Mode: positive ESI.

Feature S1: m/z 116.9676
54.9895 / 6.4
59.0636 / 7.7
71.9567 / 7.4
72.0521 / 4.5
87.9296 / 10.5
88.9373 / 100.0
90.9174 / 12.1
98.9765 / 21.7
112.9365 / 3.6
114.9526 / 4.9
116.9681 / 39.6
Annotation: Reads as inorganic or metal-containing ion. RT = 2.7 min

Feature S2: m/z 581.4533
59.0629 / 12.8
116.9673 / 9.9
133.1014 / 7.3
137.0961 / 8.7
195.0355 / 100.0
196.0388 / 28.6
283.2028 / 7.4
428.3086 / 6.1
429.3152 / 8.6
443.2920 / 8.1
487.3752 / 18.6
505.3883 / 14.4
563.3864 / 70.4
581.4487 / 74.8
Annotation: By mass alone: 133.1014 C10H13+. RT = 2.9 min

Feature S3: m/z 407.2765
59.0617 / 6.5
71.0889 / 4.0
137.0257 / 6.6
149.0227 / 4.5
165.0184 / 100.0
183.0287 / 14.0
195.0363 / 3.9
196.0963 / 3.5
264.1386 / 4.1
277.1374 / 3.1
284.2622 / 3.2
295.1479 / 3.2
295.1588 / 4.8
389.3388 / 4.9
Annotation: Best ion formula, uncertain: C24H39O5+. Class: Benzene and substituted derivatives. RT = 3.0 min.
Ranked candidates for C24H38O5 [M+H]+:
bis(2-ethylhexyl) 4-hydroxybenzene-1,2-dicarboxylate, CCCCC(CC)COC(=O)c1ccc(O)cc1C(=O)OCC(CC)CCCC 10%
dioctan-3-yl 3-hydroxybenzene-1,2-dicarboxylate, CCCCCC(CC)OC(=O)c1cccc(O)c1C(=O)OC(CC)CCCCC 8%
dioctyl 4-hydroxybenzene-1,3-dicarboxylate, CCCCCCCCOC(=O)c1ccc(O)c(C(=O)OCCCCCCCC)c1 4%
not listed 78%
Assigned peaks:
183.0287 C8H7O5+
165.0184 C8H5O4+
149.0227 C8H5O3+

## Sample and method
Species: Homo sapiens
Study design: Lipidomics of subcutaneous white adipose tissue biopsies from patients carrying different hormone-sensitive lipase (HSL) variants. The design compares wild type, heterozygous and knockout HSL carriers.
Material: white subcutaneous adipose tissue
Method: QTOF positive mode
Title: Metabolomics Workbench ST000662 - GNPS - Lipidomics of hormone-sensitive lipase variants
